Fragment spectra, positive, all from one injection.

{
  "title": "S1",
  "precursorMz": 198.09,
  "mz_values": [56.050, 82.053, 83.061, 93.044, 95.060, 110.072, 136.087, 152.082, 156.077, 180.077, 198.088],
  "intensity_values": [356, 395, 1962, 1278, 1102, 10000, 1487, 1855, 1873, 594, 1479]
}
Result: No confident match or formula. tR 548 s.

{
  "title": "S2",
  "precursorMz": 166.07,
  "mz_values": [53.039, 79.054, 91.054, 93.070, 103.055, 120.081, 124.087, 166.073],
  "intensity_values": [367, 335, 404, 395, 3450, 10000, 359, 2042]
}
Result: Fragments with one fitting formula: 120.081 C8H10N+, 103.055 C8H7+. tR 551 s.

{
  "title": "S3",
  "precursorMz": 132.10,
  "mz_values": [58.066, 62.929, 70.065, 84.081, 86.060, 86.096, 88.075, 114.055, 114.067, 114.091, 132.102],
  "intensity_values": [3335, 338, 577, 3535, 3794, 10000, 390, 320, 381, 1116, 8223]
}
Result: Fragments with one fitting formula: 114.091 C6H12NO+, 86.096 C5H12N+, 86.060 C4H8NO+, 58.066 C3H8N+. tR 550 s.

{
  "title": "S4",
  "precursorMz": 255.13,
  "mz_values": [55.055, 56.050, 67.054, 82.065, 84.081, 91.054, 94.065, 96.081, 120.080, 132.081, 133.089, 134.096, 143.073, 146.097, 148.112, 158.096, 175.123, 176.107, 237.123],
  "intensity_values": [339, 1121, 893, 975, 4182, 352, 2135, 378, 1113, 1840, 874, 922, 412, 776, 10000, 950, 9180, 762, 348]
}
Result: Fragments with one fitting formula: 84.081 C5H10N+, 82.065 C5H8N+, 67.054 C5H7+, 56.050 C3H6N+. tR 550 s.

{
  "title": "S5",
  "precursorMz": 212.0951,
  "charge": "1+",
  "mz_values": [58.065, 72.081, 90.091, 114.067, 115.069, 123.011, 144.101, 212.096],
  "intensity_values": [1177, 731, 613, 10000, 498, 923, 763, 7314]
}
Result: Fragments with one fitting formula: 90.091 C4H12NO+, 72.081 C4H10N+, 58.065 C3H8N+. tR 551 s.

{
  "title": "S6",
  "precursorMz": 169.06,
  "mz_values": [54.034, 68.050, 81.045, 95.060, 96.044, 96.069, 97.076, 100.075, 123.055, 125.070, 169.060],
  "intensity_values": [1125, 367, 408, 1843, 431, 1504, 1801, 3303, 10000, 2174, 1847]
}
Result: Fragments with one fitting formula: 97.076 C5H9N2+, 95.060 C5H7N2+, 54.034 C3H4N+. tR 552 s.

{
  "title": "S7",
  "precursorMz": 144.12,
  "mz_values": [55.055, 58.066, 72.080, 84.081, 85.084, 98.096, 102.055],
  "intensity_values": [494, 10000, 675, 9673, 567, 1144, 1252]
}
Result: Not annotated. tR 548 s.

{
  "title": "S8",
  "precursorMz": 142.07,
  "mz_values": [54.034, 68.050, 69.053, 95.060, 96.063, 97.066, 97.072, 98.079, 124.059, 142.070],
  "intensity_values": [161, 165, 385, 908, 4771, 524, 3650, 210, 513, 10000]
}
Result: No confident match or formula. tR 544 s.

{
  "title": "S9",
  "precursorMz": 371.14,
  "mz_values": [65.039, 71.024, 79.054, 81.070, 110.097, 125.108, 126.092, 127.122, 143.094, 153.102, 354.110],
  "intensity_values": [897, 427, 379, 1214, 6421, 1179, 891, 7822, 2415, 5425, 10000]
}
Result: Fragments with one fitting formula: 153.102 C8H13N2O+, 126.092 C7H12NO+, 125.108 C7H13N2+, 110.097 C7H12N+, 81.070 C6H9+, 65.039 C5H5+. tR 545 s.

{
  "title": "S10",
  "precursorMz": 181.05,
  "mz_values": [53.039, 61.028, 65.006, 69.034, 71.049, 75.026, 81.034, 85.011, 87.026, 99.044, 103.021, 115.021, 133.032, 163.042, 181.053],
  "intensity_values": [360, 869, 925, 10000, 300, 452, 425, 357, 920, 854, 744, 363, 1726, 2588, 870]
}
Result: Fragments with one fitting formula: 99.044 C5H7O2+, 69.034 C4H5O+, 61.028 C2H5O2+. tR 545 s.

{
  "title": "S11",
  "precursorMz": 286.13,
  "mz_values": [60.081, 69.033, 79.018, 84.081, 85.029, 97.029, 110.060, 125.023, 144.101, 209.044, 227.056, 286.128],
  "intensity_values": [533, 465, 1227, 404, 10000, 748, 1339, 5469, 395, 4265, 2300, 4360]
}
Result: Fragments with one fitting formula: 110.060 C6H8NO+, 97.029 C5H5O2+, 85.029 C4H5O2+, 79.018 C5H3O+, 60.081 C3H10N+. tR 546 s.

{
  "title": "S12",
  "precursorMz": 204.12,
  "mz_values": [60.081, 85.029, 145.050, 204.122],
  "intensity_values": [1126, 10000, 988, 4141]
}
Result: Fragments with one fitting formula: 60.081 C3H10N+. tR 547 s.

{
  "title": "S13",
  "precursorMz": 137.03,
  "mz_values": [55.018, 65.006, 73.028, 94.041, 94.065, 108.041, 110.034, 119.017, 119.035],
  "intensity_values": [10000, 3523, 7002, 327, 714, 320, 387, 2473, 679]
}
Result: Unassigned. tR 550 s.

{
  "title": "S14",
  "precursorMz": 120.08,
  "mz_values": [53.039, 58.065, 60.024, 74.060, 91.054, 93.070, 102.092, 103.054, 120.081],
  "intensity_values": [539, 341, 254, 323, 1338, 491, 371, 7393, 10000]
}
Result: Fragments with one fitting formula: 103.054 C8H7+, 93.070 C7H9+, 91.054 C7H7+, 53.039 C4H5+. tR 550 s.

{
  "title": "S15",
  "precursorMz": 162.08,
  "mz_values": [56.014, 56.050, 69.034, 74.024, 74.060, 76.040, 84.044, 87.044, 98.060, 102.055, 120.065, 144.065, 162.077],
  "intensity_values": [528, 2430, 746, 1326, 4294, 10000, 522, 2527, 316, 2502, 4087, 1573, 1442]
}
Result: Fragments with one fitting formula: 56.050 C3H6N+. tR 547 s.

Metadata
Organism or sample type: Homo sapiens
MS platform: Q Exactive
Material: urine
Method: pHILIC, Q Exactive, positive mode MS/MS
Extract: chloroform/methanol/water (1:3:1)
Clinical group: resistant hypertension patients
Smoking: NonSmoker
Data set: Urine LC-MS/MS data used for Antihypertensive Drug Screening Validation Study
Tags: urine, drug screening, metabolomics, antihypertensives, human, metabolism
